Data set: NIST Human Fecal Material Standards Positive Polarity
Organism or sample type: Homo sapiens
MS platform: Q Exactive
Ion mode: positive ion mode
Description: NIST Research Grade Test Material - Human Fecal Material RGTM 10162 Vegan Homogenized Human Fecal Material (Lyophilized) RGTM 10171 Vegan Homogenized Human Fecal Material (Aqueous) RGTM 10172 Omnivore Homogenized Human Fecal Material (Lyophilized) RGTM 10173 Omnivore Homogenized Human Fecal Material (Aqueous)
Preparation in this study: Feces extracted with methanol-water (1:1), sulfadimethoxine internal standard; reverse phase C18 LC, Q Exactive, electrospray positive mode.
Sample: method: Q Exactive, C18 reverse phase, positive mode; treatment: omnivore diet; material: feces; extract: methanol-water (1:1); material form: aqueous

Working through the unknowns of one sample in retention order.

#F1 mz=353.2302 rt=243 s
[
353.2303 | 100 = C18H34NaO5+ precursor
81.0701 | 5 = C6H9+
95.0857 | 3 = C7H11+
133.1016 | 3 = C10H13+
135.1174 | 2 = C10H15+
79.0545 | 2 = C6H7+
59.0497 | 2 = C3H7O+
159.1170 | 2 = C12H15+
93.0700 | 2 = C7H9+
105.0700 | 2 = C8H9+
301.2185 | 2
80.9481 | 2
89.0599 | 2
109.1013 | 2 = C8H13+
119.0857 | 2 = C9H11+
57.0704 | 1 = C4H9+
136.1301 | 1
123.1171 | 1 = C9H15+
]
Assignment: Likely formula C18H34O5 ([M+Na]+, ion C18H34NaO5+). This scan alone may not settle the call. (p = 0.70)

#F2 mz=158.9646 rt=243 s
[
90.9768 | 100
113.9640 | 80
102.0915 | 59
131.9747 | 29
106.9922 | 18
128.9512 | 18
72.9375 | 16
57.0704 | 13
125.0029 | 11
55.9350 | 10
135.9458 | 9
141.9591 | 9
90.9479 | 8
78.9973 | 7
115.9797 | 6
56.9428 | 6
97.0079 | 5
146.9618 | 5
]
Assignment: Reads as inorganic or metal-containing ion. (p = 0.80)

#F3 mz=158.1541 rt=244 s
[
158.1542 | 100 = C9H20NO+ precursor
102.0916 | 35 = C5H12NO+ loss of C4H8
90.9768 | 11
57.0704 | 8 = C4H9+
113.9640 | 6
106.9922 | 5
125.0029 | 3
128.9511 | 2
103.0949 | 2
131.9747 | 2
72.9375 | 1
97.0079 | 1
116.1074 | 1
]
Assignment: Likely formula C9H19NO ([M+H]+, ion C9H20NO+). (p = 0.86).
Chance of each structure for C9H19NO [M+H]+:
N-(2-methylpropyl)pentanamide, CCCCC(=O)NCC(C)C: 11%
3-methyl-N-(2-methylpropyl)butanamide, CC(C)CNC(=O)CC(C)C: 8%
N,N-dibutylformamide, CCCCN(C=O)CCCC: 4%
other: 77%

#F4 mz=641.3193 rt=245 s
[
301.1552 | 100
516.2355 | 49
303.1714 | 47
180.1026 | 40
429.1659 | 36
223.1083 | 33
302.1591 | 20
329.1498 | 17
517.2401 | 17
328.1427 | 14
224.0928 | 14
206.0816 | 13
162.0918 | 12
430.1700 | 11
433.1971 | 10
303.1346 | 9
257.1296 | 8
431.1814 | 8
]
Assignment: Tentative formulas, best first: C33H45N4O9+ 0.08.

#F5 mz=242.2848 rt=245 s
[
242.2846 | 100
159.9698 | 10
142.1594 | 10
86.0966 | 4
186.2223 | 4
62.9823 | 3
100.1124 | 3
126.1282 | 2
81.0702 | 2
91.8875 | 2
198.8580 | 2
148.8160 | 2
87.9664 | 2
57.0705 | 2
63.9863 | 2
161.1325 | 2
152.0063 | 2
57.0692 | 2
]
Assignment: Ion formula C16H36N+; adduct and structure open.

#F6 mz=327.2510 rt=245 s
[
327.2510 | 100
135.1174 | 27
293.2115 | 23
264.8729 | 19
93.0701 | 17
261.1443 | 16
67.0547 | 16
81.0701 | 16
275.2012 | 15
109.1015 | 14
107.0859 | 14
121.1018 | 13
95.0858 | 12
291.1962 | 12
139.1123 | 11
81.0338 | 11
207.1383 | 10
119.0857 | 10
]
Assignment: By mass alone: 121.1018 C9H13+, 119.0857 C9H11+, 109.1015 C8H13+, 107.0859 C8H11+, 95.0858 C7H11+, 93.0701 C7H9+, 81.0701 C6H9+, 81.0338 C5H5O+, 67.0547 C5H7+.

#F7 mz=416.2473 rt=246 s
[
230.1213 | 100 = C11H20NO2S+
311.1370 | 38
184.1160 | 26 = C10H18NS+
288.1270 | 25 = C13H22NO4S+
377.1368 | 21
242.1215 | 18 = C12H20NO2S+
231.1248 | 16
109.1015 | 10 = C8H13+
216.1054 | 10 = C10H18NO2S+
416.2480 | 10 = C21H38NO5S+ precursor
91.8881 | 9
95.0856 | 9 = C7H11+
81.0702 | 9 = C6H9+
111.0444 | 8 = C6H7O2+
224.1107 | 7 = C12H18NOS+
93.0701 | 7 = C7H9+
133.1019 | 6 = C10H13+
270.1152 | 6
]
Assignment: Tentative composition C21H38NO5S+. This scan alone may not settle the call. (p = 0.79)

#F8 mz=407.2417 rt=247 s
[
407.2411 | 100 = C21H36NaO6+ precursor
281.1367 | 32 = C13H22NaO5+
279.1572 | 29 = C14H24NaO4+
347.2199 | 14 = C19H32NaO4+ loss of C2H4O2
353.2485 | 7
349.2353 | 6 = C19H34NaO4+ loss of C2H2O2
371.2585 | 6
72.0811 | 5
282.1394 | 4
95.0856 | 4 = C7H11+
389.2699 | 4
81.0703 | 4 = C6H9+
372.2624 | 3
402.4301 | 3
163.1486 | 3 = C12H19+
253.1410 | 3 = C12H22NaO4+
226.2178 | 2
86.0047 | 2
]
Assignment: Tentative composition C21H36NaO6+. (p = 0.61).
Chance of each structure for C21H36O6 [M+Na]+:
CCC=CCC(OC(C)=O)C(O)C(O)C=CCCCCCCCC(=O)OC: 4%
CCC=CCC(O)C(OC(C)=O)C(O)C=CCCCCCCCC(=O)OC: 3%
CC1CC2OC2(C)CCCC(C)C(O)C(C)C(=O)C(C)(C)C(O)CC(=O)O1: 3%
other: 90%

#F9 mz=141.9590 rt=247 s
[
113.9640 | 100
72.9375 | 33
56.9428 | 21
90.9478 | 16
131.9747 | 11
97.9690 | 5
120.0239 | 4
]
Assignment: Reads as inorganic or metal-containing ion. (p = 0.80)

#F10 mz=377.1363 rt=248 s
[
377.1365 | 100 = C21H22NaO5+ precursor
257.0789 | 8 = C13H14NaO4+
81.0702 | 7 = C6H9+
95.0856 | 6 = C7H11+
91.8880 | 5
93.0700 | 5 = C7H9+
97.0649 | 4 = C6H9O+
67.0547 | 4 = C5H7+
323.2362 | 4
173.1325 | 4 = C13H17+
69.0704 | 3 = C5H9+
135.1170 | 3 = C10H15+
274.2731 | 3
119.0860 | 3 = C9H11+
152.0784 | 3
295.1481 | 3
227.1583 | 3
296.8481 | 3
]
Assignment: Tentative composition C21H22NaO5+. (p = 0.55).
Chance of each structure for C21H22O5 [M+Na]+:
Licoagrochalcone D, COc1c(C=CC(=O)c2ccc(O)cc2)ccc2c1CC(C(C)(C)O)O2: 10%
COc1cc(O)c2c(c1C(=O)C=Cc1ccccc1)OC(C)(C)C(O)C2: 4%
COc1cc2c(c(O)c1C(=O)C=Cc1ccccc1)CC(O)C(C)(C)O2: 4%
COc1cc(O)c(C(=O)C=Cc2ccccc2)c2c1CC(O)C(C)(C)O2: 3%
other: 79%

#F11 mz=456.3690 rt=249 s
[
385.3105 | 100 = C26H41O2+ loss of H9NO3
386.3141 | 32
403.3213 | 32 = C26H43O3+ loss of 2 H2O + NH3
129.0914 | 30 = C7H13O2+
367.2999 | 17 = C26H39O+ loss of H11NO4
349.2893 | 17
159.1171 | 13 = C12H15+
145.1015 | 13 = C11H13+
253.1955 | 13
95.0857 | 11 = C7H11+
404.3243 | 11
135.1173 | 10 = C10H15+
161.1327 | 10 = C12H17+
213.1642 | 9 = C16H21+
111.0807 | 9 = C7H11O+
227.1797 | 9 = C17H23+
147.1172 | 9 = C11H15+
323.2738 | 9 = C24H35+
]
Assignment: Tentatively CC(O)C(O)CCC(C)C1CCC2C3C(O)CC4CC(O)CCC4(C)C3CC(O)C12C or a related isomer (C26H46O5, [M+NH4]+). (p = 0.52).
Chance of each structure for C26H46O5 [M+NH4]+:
CC(O)C(O)CCC(C)C1CCC2C3C(O)CC4CC(O)CCC4(C)C3CC(O)C12C: 22%
CC(CCC(O)CCO)C1CCC2C3C(O)CC4CC(O)CCC4(C)C3CC(O)C12C: 13%
other: 65%

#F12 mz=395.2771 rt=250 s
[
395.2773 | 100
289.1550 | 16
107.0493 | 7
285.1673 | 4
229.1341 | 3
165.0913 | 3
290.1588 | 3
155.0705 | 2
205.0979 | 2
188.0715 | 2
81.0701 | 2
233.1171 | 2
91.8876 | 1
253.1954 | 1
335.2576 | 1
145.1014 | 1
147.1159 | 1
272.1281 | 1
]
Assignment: By mass alone: 155.0705 C8H11O3+, 145.1014 C11H13+, 107.0493 C7H7O+, 81.0701 C6H9+.

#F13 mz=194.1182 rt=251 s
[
194.1183 | 100 = C11H16NO2+ precursor
138.0556 | 87 = C7H8NO2+ loss of C4H8
135.0446 | 36 = C8H7O2+ loss of C3H9N
148.1125 | 34 = C10H14N+ loss of CH2O2
113.9640 | 22
94.0654 | 19 = C6H8N+
82.0654 | 14 = C5H8N+
131.9514 | 12
172.9779 | 12
58.0657 | 11 = C3H8N+
149.9618 | 10
67.0547 | 9 = C5H7+
110.0604 | 9 = C6H8NO+ loss of C5H8O
130.0173 | 8
135.1171 | 8 = C10H15+ loss of CHNO2
119.0858 | 8 = C9H11+ loss of C2H5NO2
83.9299 | 7
81.0701 | 7 = C6H9+
]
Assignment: Likely formula C11H15NO2 ([M+H]+, ion C11H16NO2+). (p = 0.80)

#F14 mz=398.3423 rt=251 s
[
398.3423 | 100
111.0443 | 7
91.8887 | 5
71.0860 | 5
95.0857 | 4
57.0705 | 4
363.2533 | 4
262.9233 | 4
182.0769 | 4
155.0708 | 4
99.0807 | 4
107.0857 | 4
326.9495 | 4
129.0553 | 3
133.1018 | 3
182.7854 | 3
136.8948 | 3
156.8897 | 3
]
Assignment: Ion formula C27H44NO+; adduct and structure open. This scan alone may not settle the call.

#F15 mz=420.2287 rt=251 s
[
295.1444 | 100 = C18H19N2O2+
166.0866 | 61 = C9H12NO2+
130.0656 | 35 = C9H8N+
296.1479 | 22
180.1023 | 21 = C10H14NO2+
291.1707 | 14 = C16H23N2O3+
303.1706 | 6 = C17H23N2O3+
167.0898 | 6
131.0690 | 3
]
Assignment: Tentative composition C25H30N3O3+. (p = 0.61)

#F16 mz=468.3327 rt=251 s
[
253.1954 | 100 = C19H25+
379.2634 | 64 = C26H35O2+ loss of H11NO4
271.2061 | 44
397.2744 | 39 = C26H37O3+ loss of H9NO3
254.2022 | 27
398.2780 | 16
380.2673 | 16
159.1171 | 16 = C12H15+
415.2848 | 15 = C26H39O4+ loss of 2 H2O + NH3
272.2094 | 14
361.2534 | 13
95.0857 | 13 = C7H11+
109.1014 | 11 = C8H13+
147.1172 | 11 = C11H15+
119.0858 | 11 = C9H11+
145.1018 | 10 = C11H13+
157.1015 | 10 = C12H13+
121.1015 | 9 = C9H13+
]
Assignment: Likely formula C26H42O6 ([M+NH4]+, ion C26H46NO6+). Likely class: Steroids and steroid derivatives. (p = 0.83)

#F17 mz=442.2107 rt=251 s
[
442.2105 | 100 = C25H29N3NaO3+ precursor
202.0844 | 58 = C10H13NNaO2+
317.1263 | 53 = C18H18N2NaO2+
325.1525 | 30 = C17H22N2NaO3+
313.1528 | 29 = C16H22N2NaO3+
188.0686 | 22 = C9H11NNaO2+
189.0772 | 17 = C9H12NNaO2+•
130.0655 | 15 = C9H8N+
81.0702 | 12 = C6H9+
318.1293 | 12
95.0857 | 11 = C7H11+
168.1024 | 10 = C9H14NO2+
146.0579 | 9 = C7H9NNaO+
149.0965 | 8 = C10H13O+
161.1328 | 7 = C12H17+
109.1014 | 7 = C8H13+
99.0805 | 7 = C6H11O+
375.2119 | 7
]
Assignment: Likely formula C25H29N3O3 ([M+Na]+, ion C25H29N3NaO3+). (p = 0.74)

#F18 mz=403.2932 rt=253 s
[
403.2936 | 100 = C22H40N2NaO3+ precursor
323.1965 | 14
62.9823 | 12
95.0857 | 9 = C7H11+
81.0338 | 8 = C5H5O+
119.0859 | 8 = C9H11+
121.1017 | 8 = C9H13+
81.0702 | 7 = C6H9+
109.1016 | 6 = C8H13+
341.2066 | 6
195.1390 | 6 = C12H19O2+
161.1332 | 5 = C12H17+
131.0712 | 5 = C6H11O3+
67.0547 | 5 = C5H7+
277.2169 | 5 = C18H29O2+
95.0495 | 5 = C6H7O+
131.0862 | 5 = C10H11+
121.0652 | 5 = C8H9O+
]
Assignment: Likely formula C22H40N2O3 ([M+Na]+, ion C22H40N2NaO3+). This ion alone may not settle the call. (p = 0.80)

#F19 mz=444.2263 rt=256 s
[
444.2263 | 100 = C25H31N3NaO3+ precursor
202.0846 | 81 = C10H13NNaO2+
315.1682 | 44 = C16H24N2NaO3+
148.0738 | 31 = C7H11NNaO+
130.0654 | 16 = C9H8N+
327.1690 | 15 = C17H24N2NaO3+
203.0880 | 9
316.1709 | 8
81.0700 | 7 = C6H9+
109.1016 | 6 = C8H13+
328.1724 | 6
149.0770 | 6
276.1265 | 5
95.0859 | 5 = C7H11+
83.0857 | 5 = C6H11+
190.0846 | 5 = C9H13NNaO2+
107.0858 | 5 = C8H11+
67.0547 | 5 = C5H7+
]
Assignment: Tentative composition C25H31N3NaO3+. This scan alone may not settle the call. (p = 0.87)

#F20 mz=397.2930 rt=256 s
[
397.2932 | 100 = C21H42NaO5+ precursor
142.0269 | 8
81.0701 | 5 = C6H9+
95.0857 | 4 = C7H11+
145.1017 | 4 = C11H13+
135.1174 | 4 = C10H15+
91.8886 | 4
121.1015 | 4 = C9H13+
173.1328 | 3 = C13H17+
111.0810 | 3 = C7H11O+
107.0856 | 3 = C8H11+
57.0705 | 3 = C4H9+
159.1174 | 3 = C12H15+
169.8204 | 3
325.2183 | 2
161.1318 | 2
109.1015 | 2 = C8H13+
189.0405 | 2
]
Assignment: Likely formula C21H42O5 ([M+Na]+, ion C21H42NaO5+). This ion alone may not settle the call. (p = 0.86)

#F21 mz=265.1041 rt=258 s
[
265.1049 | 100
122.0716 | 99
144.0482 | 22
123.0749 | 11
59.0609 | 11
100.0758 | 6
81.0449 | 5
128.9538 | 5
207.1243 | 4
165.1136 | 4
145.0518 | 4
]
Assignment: By mass alone: 122.0716 C6H8N3+, 100.0758 C5H10NO+, 81.0449 C4H5N2+, 59.0609 C2H7N2+.

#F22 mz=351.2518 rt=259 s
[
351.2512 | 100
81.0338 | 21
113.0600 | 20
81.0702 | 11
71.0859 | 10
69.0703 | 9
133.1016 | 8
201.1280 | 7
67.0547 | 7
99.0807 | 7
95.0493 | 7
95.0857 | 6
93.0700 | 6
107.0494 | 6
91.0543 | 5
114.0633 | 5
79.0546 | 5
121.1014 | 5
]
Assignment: By mass alone: 133.1016 C10H13+, 121.1014 C9H13+, 113.0600 C6H9O2+, 107.0494 C7H7O+, 99.0807 C6H11O+, 95.0857 C7H11+, 95.0493 C6H7O+, 93.0700 C7H9+, 91.0543 C7H7+, 81.0702 C6H9+, 81.0338 C5H5O+, 79.0546 C6H7+, 71.0859 C5H11+, 69.0703 C5H9+, 67.0547 C5H7+.

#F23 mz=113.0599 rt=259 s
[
113.0600 | 100 = C6H9O2+ precursor
69.0339 | 62 = C4H5O+ loss of C2H4O
72.9375 | 10
71.0295 | 8
96.0809 | 7
70.0656 | 5
70.0372 | 3
90.9479 | 3
68.0499 | 2
89.0022 | 2
]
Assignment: [M+H-H2O]+ of C6H10O3, probably (Hydroxyethyl)methacrylate, C=C(C)C(=O)OCCO. (p = 0.70).
Chance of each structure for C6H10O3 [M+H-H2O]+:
(Hydroxyethyl)methacrylate, C=C(C)C(=O)OCCO: 70%
other: 30%

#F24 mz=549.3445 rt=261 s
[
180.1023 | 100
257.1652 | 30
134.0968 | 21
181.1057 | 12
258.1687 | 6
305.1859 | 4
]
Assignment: By mass alone: 134.0968 C9H12N+. Tentative formulas, best first: C32H45N4O4+ 0.18.

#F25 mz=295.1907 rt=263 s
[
137.0602 | 100 = C8H9O2+
90.9768 | 62
277.1800 | 38 = C17H25O3+ loss of H2O
158.9642 | 26
81.0701 | 16 = C6H9+
278.1831 | 13
111.0442 | 12 = C6H7O2+
277.2165 | 12
231.1748 | 11 = C16H23O+ loss of CH2O2 + H2O
121.1016 | 10 = C9H13+
95.0858 | 9 = C7H11+
249.1853 | 9 = C16H25O2+ loss of CH2O2
147.1170 | 8 = C11H15+
203.1799 | 8 = C15H23+ loss of C2H4O4
67.0547 | 7 = C5H7+
138.0636 | 7
135.1171 | 7 = C10H15+
175.1122 | 7 = C12H15O+
]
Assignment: Tentatively 6-Gingerol, CCCCCC(O)CC(=O)CCc1ccc(O)c(OC)c1 or a related isomer (C17H26O4, [M+H]+). (p = 0.64).
Chance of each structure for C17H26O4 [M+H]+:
6-Gingerol, CCCCCC(O)CC(=O)CCc1ccc(O)c(OC)c1: 36%
Nordihydrocapsiate, COc1cc(COC(=O)CCCCCC(C)C)ccc1O: 4%
other: 60%
